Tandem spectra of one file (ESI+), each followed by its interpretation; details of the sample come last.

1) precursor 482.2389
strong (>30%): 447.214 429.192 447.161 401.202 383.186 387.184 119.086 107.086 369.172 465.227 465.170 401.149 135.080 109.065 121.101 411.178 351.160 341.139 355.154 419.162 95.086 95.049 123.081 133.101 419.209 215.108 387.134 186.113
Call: The ion is C24H36NO9+. Estimated probability 0.99. Eluted at 387 s.
Peak assignments: 95.049 C6H7O+; 95.086 C7H11+; 107.086 C8H11+; 109.065 C7H9O+; 119.086 C9H11+; 121.101 C9H13+; 123.081 C8H11O+; 133.101 C10H13+; 135.080 C9H11O+; 186.113 C9H16NO3+; 215.108 C14H15O2+; 351.160 C22H23O4+; 355.154 C21H23O5+; 383.186 C23H27O5+; 429.192 C24H29O7+

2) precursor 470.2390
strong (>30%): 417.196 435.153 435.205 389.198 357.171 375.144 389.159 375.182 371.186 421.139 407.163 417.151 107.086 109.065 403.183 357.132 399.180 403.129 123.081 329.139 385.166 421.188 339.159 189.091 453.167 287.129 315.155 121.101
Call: The ion is C23H36NO9+. Eluted at 393 s.

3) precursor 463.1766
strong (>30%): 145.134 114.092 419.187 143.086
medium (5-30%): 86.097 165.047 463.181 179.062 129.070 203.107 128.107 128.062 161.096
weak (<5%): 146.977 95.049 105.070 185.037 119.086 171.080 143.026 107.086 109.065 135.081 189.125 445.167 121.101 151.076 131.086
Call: Neutral losses: CO2 to 419.187. Fragments with one fitting formula: 145.134 C7H17N2O+, 143.086 C11H11+, 129.070 C10H9+, 128.107 C7H14NO+, 114.092 C6H12NO+, 86.097 C5H12N+. Commonly read as 86.097 (leucine or isoleucine immonium), though other structures fit. Eluted at 394 s.

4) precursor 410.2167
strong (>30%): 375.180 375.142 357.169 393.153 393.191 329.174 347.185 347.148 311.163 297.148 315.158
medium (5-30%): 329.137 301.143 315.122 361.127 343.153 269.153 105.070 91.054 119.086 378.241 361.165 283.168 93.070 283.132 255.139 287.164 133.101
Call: Neutral losses: NH3 to 393.191, H2O + NH3 to 375.180. Fragments with one fitting formula: 133.101 C10H13+, 119.086 C9H11+, 105.070 C8H9+, 93.070 C7H9+, 91.054 C7H7+. Commonly read as 91.054 (benzyl or tropylium), though other structures fit. Eluted at 398 s.

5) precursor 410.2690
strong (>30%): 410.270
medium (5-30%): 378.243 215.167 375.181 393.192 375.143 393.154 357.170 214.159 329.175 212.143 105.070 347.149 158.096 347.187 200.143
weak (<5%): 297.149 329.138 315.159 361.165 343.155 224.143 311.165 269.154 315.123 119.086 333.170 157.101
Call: Tentatively COC(=O)C=C1CCC2C3CC=C4C=C(N5CCCC5)CCC4(C)C3C(=O)CC12C or a related isomer (C26H35NO3, [M+H]+). Estimated probability 0.51. Eluted at 402 s.
Peak assignments: 105.070 C8H9+; 119.086 C9H11+; 157.101 C12H13+; 158.096 C11H12N+; 200.143 C14H18N+; 212.143 C15H18N+; 214.159 C15H20N+; 215.167 C15H21N+•; 224.143 C16H18N+; 269.154 C18H21O2+; 297.149 C19H21O3+; 311.165 C20H23O3+; 378.243 C25H32NO2+; 410.270 C26H36NO3+ (precursor)
Possible structures for C26H35NO3 [M+H]+ (probability): COC(=O)C=C1CCC2C3CC=C4C=C(N5CCCC5)CCC4(C)C3C(=O)CC12C (16%); none of these (84%)

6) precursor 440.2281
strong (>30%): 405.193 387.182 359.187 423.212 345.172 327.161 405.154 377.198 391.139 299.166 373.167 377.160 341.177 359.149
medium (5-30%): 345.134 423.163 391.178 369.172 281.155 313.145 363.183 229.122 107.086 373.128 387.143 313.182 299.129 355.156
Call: Likely formula C22H30O8 ([M+NH4]+, ion C22H34NO8+). Eluted at 402 s.

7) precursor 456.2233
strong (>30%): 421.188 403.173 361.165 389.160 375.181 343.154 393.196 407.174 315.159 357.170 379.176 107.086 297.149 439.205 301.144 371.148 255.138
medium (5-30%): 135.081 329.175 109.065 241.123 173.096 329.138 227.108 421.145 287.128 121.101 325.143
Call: Likely formula C22H30O9 ([M+NH4]+, ion C22H34NO9+). Estimated probability 0.92. Eluted at 404 s.
Peak assignments: 107.086 C8H11+; 109.065 C7H9O+; 121.101 C9H13+; 135.081 C9H11O+; 173.096 C12H13O+; 241.123 C16H17O2+; 297.149 C19H21O3+; 315.159 C19H23O4+; 325.143 C20H21O4+; 329.138 C19H21O5+; 329.175 C20H25O4+; 343.154 C20H23O5+; 357.170 C21H25O5+; 361.165 C20H25O6+; 371.148 C21H23O6+; 375.181 C21H27O6+; 379.176 C20H27O7+; 389.160 C21H25O7+

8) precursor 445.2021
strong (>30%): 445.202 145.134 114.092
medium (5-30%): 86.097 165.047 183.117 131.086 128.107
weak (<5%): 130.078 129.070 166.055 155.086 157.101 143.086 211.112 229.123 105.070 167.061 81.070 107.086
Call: Fragments with one fitting formula: 145.134 C7H17N2O+, 131.086 C10H11+, 128.107 C7H14NO+, 114.092 C6H12NO+, 86.097 C5H12N+. Commonly read as 86.097 (leucine or isoleucine immonium), though other structures fit. Eluted at 410 s.

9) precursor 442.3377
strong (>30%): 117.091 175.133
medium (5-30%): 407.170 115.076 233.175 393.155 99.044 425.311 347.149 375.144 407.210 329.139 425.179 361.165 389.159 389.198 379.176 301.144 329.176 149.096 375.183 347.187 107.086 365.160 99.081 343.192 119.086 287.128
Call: Tentatively PPG (7), CC(O)COC(C)COC(C)COC(C)COC(C)COC(C)COC(C)CO or a related isomer (C21H44O8, [M+NH4]+). This scan alone may not settle the call. Estimated probability 0.53. Eluted at 413 s.
Peak assignments: 99.044 C5H7O2+; 99.081 C6H11O+; 107.086 C8H11+; 115.076 C6H11O2+; 117.091 C6H13O2+; 119.086 C9H11+; 149.096 C10H13O+; 175.133 C9H19O3+; 233.175 C12H25O4+; 425.311 C21H45O8+
Possible structures for C21H44O8 [M+NH4]+ (probability): PPG (7), CC(O)COC(C)COC(C)COC(C)COC(C)COC(C)COC(C)CO (7%); OCCCOCCCOCCCOCCCOCCCOCCCOCCCO (3%); none of these (90%)

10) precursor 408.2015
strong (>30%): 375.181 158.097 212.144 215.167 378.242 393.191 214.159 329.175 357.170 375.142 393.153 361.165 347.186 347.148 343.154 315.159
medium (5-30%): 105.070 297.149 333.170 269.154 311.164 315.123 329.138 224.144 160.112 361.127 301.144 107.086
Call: The ion is C21H30NO7+. This scan alone may not settle the call. Estimated probability 0.97. Eluted at 414 s.
Peak assignments: 105.070 C8H9+; 107.086 C8H11+; 158.097 C11H12N+; 160.112 C11H14N+; 212.144 C15H18N+; 214.159 C15H20N+; 215.167 C15H21N+•; 224.144 C16H18N+; 269.154 C18H21O2+; 297.149 C19H21O3+; 301.144 C18H21O4+; 311.164 C20H23O3+; 315.123 C18H19O5+; 315.159 C19H23O4+; 329.138 C19H21O5+; 329.175 C20H25O4+; 333.170 C19H25O5+; 343.154 C20H23O5+; 347.148 C19H23O6+; 347.186 C20H27O5+; 361.165 C20H25O6+

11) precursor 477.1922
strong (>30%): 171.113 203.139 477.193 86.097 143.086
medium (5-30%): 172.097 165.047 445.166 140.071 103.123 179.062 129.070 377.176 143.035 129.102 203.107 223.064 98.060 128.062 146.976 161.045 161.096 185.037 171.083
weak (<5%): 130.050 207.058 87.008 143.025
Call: Ion formula probably C22H35Cl2N2O5+. Estimated probability 0.69. Eluted at 415 s.
Peak assignments: 86.097 C5H12N+; 98.060 C5H8NO+; 103.123 C5H15N2+; 129.070 C10H9+; 129.102 C6H13N2O+; 140.071 C7H10NO2+; 143.035 C6H7O4+; 143.086 C11H11+; 146.976 C6H5Cl2+; 161.045 C6H9O5+; 161.096 C11H13O+; 165.047 C10H10Cl+; 171.113 C8H15N2O2+; 172.097 C8H14NO3+; 179.062 C11H12Cl+; 185.037 C9H10ClO2+; 203.107 C13H15O2+; 203.139 C9H19N2O3+; 223.064 C11H12ClN2O+; 377.176 C18H31Cl2N2O2+; 445.166 C21H31Cl2N2O4+; 477.193 C22H35Cl2N2O5+ (precursor)

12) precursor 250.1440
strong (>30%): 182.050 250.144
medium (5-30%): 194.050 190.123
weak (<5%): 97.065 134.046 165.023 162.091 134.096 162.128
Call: The ion is C14H20NO3+. This scan alone may not settle the call. Some main peaks are unassigned, so the spectrum may be mixed. Eluted at 417 s.

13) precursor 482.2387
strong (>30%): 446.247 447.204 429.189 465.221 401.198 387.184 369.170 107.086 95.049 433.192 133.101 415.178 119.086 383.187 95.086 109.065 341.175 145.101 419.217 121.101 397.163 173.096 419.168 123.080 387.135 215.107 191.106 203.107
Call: Likely formula C24H32O9 ([M+NH4]+, ion C24H36NO9+). Estimated probability 0.94. Eluted at 418 s.
Peak assignments: 95.049 C6H7O+; 95.086 C7H11+; 107.086 C8H11+; 109.065 C7H9O+; 119.086 C9H11+; 121.101 C9H13+; 123.080 C8H11O+; 133.101 C10H13+; 173.096 C12H13O+; 191.106 C12H15O2+; 203.107 C13H15O2+; 215.107 C14H15O2+; 341.175 C21H25O4+; 369.170 C22H25O5+

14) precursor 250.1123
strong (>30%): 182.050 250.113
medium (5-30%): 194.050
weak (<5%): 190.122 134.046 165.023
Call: [M+H]+ of C11H15N5S, probably N-(3-methylbut-2-enyl)-2-methylsulfanyl-7H-purin-6-amine, CSc1nc(NCC=C(C)C)c2[nH]cnc2n1. Class: Imidazopyrimidines. Estimated probability 0.76. Eluted at 419 s.
Peak assignments: 182.050 C6H8N5S+ (*Nc1nc(SC)nc2nc[nH]c12); 194.050 C7H8N5S+ (*CNc1nc(SC)nc2nc[nH]c12); 250.113 C11H16N5S+ (precursor)
Possible structures for C11H15N5S [M+H]+ (probability): N-(3-methylbut-2-enyl)-2-methylsulfanyl-7H-purin-6-amine, CSc1nc(NCC=C(C)C)c2[nH]cnc2n1 (76%); none of these (24%)

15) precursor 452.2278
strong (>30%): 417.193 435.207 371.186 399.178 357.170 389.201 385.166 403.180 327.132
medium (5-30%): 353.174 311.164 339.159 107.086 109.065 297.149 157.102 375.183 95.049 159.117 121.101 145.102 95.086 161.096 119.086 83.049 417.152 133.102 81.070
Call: The ion is C23H34NO8+. Estimated probability 1.00. Eluted at 423 s.
Peak assignments: 81.070 C6H9+; 83.049 C5H7O+; 95.049 C6H7O+; 95.086 C7H11+; 107.086 C8H11+; 109.065 C7H9O+; 119.086 C9H11+; 121.101 C9H13+; 133.102 C10H13+; 157.102 C12H13+; 159.117 C12H15+; 161.096 C11H13O+; 311.164 C20H23O3+; 327.132 C15H21NO7+•; 339.159 C21H23O4+; 353.174 C22H25O4+; 357.170 C21H25O5+; 371.186 C22H27O5+

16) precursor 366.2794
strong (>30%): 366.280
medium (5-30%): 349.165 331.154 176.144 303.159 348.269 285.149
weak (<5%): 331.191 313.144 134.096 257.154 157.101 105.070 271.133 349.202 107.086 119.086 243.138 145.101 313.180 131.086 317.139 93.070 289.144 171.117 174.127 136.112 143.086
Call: Neutral losses: H2O to 348.269. Fragments with one fitting formula: 174.127 C12H16N+, 171.117 C13H15+, 157.101 C12H13+, 143.086 C11H11+, 136.112 C9H14N+, 134.096 C9H12N+, 131.086 C10H11+, 119.086 C9H11+, 107.086 C8H11+, 105.070 C8H9+, 93.070 C7H9+. Eluted at 425 s.

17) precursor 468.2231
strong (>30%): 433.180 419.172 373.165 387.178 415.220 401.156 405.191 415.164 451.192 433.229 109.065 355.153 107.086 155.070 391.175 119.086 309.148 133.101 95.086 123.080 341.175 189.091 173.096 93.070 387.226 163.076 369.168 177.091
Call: The ion is C23H34NO9+. Estimated probability 1.00. Eluted at 433 s.
Peak assignments: 93.070 C7H9+; 95.086 C7H11+; 107.086 C8H11+; 109.065 C7H9O+; 119.086 C9H11+; 123.080 C8H11O+; 133.101 C10H13+; 155.070 C8H11O3+; 163.076 C10H11O2+; 173.096 C12H13O+; 177.091 C11H13O2+; 189.091 C12H13O2+; 309.148 C20H21O3+; 341.175 C21H25O4+; 355.153 C21H23O5+; 373.165 C21H25O6+; 391.175 C21H27O7+; 405.191 C22H29O7+; 415.220 C20H33NO8+•

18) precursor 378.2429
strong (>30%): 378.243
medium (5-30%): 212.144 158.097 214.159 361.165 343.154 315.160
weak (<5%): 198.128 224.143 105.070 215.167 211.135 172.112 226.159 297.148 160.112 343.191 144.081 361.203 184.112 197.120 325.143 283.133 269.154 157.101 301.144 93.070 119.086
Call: Ion formula probably C25H32NO2+. This scan alone may not settle the call. Estimated probability 0.84. Eluted at 439 s.
Peak assignments: 93.070 C7H9+; 105.070 C8H9+; 119.086 C9H11+; 144.081 C10H10N+; 157.101 C12H13+; 158.097 C11H12N+; 160.112 C11H14N+; 172.112 C12H14N+; 184.112 C13H14N+; 197.120 C14H15N+•; 198.128 C14H16N+; 211.135 C15H17N+•; 212.144 C15H18N+; 214.159 C15H20N+; 215.167 C15H21N+•; 224.143 C16H18N+; 226.159 C16H20N+; 269.154 C18H21O2+; 378.243 C25H32NO2+ (precursor)

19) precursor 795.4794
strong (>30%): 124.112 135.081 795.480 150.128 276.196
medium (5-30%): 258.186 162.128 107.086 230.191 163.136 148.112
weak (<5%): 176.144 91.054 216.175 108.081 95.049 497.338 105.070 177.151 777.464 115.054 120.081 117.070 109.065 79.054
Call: Fragments with one fitting formula: 162.128 C11H16N+, 150.128 C10H16N+, 148.112 C10H14N+, 135.081 C9H11O+, 124.112 C8H14N+, 107.086 C8H11+. Eluted at 447 s.

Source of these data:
Source given for the study: Ocean Environmental Samples
Acquired on: Q Exactive
Run details: method: Q Exactive
Data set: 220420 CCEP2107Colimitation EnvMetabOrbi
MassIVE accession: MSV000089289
